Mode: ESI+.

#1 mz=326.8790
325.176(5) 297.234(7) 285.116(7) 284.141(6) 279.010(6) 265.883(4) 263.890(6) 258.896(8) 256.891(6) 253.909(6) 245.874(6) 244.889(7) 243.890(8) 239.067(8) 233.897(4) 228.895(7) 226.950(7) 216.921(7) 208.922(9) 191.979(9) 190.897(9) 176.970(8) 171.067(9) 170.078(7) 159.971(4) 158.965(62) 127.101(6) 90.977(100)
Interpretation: Reads as inorganic or metal-containing ion. This scan alone may not settle the call. RT = 14.5 min

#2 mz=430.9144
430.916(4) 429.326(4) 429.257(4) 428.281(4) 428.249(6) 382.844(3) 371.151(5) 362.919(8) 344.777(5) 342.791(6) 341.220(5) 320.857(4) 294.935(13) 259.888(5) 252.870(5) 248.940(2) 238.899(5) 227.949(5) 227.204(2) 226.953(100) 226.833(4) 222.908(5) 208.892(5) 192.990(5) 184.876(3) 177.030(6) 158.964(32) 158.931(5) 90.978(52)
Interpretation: Reads as inorganic or metal-containing ion. RT = 14.6 min

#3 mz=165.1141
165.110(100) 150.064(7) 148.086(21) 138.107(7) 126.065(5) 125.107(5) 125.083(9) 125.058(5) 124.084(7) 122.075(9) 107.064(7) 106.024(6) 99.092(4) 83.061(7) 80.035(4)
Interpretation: No formula scored well. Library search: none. RT = 14.5 min

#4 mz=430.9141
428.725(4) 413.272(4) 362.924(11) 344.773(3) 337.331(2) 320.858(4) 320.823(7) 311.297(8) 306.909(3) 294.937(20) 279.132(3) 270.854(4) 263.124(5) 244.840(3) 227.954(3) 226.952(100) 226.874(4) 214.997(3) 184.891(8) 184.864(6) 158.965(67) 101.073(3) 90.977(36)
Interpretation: Reads as inorganic or metal-containing ion. RT = 14.6 min

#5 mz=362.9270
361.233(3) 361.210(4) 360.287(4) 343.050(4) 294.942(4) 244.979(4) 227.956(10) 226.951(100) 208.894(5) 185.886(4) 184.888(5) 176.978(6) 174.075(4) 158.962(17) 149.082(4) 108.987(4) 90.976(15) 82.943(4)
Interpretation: Reads as inorganic or metal-containing ion. RT = 14.5 min

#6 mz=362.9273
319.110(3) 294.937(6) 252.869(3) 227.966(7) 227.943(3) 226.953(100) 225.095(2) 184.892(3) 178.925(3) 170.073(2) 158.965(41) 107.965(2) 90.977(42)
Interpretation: Reads as inorganic or metal-containing ion. RT = 14.6 min

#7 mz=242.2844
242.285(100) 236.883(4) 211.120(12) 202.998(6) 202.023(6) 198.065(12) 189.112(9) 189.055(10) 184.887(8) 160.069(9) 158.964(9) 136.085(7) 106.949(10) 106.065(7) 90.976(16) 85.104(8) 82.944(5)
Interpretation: Ion formula probably C16H36N+. RT = 14.4 min

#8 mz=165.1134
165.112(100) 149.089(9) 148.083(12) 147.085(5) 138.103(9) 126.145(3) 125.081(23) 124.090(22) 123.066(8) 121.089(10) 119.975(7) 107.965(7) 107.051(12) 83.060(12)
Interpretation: Ion formula probably C8H13N4+. RT = 14.5 min

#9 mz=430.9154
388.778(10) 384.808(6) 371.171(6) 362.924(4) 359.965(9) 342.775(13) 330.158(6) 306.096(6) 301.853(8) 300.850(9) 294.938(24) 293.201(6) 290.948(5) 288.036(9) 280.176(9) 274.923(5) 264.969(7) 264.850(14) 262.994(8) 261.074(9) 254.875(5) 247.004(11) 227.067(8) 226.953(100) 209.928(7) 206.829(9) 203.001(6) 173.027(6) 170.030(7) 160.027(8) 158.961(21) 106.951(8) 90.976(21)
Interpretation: Reads as inorganic or metal-containing ion. This scan alone may not settle the call. RT = 14.4 min

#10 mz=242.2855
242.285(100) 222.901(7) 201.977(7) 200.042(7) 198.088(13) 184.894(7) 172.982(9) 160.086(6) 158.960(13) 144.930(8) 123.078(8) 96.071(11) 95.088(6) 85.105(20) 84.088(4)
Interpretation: Ion formula probably C16H36N+. This scan alone may not settle the call. RT = 14.4 min

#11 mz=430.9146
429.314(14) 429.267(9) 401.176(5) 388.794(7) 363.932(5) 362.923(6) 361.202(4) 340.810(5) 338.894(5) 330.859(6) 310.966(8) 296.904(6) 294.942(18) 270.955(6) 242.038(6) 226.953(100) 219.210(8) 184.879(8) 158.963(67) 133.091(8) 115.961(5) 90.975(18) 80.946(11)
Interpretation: Reads as inorganic or metal-containing ion. RT = 14.5 min

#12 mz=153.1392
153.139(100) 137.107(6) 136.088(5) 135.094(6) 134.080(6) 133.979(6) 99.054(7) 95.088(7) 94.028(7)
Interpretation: The ion is C9H17N2+. This scan alone may not settle the call. RT = 14.4 min

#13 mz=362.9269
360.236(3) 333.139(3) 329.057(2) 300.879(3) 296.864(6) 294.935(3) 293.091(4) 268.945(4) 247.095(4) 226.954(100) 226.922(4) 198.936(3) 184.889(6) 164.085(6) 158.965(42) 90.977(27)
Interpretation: Reads as inorganic or metal-containing ion. RT = 14.5 min

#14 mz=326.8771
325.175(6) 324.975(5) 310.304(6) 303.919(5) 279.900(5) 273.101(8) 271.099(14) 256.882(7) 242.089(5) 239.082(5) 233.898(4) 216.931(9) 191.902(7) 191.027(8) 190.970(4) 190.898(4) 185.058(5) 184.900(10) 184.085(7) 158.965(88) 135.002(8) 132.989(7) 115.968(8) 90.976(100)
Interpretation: Reads as inorganic or metal-containing ion. This scan alone may not settle the call. RT = 14.5 min

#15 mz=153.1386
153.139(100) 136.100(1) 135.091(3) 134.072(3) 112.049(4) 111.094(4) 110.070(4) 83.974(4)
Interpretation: The ion is C9H17N2+. This scan alone may not settle the call. RT = 14.6 min

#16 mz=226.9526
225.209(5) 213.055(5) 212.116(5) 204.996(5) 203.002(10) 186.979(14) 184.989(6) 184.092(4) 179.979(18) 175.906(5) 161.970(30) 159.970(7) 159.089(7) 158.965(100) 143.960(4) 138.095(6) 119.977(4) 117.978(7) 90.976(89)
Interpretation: Reads as inorganic or metal-containing ion. RT = 14.5 min

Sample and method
Source: Citrus sinensis
MS platform: maXis 4G
Preparation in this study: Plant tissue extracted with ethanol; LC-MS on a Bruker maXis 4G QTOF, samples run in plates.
This injection: hlb disease rating: 1.5; material: Roots; strain: Hamlin; genotype: rootstock: Swingle; health: Survivor
Data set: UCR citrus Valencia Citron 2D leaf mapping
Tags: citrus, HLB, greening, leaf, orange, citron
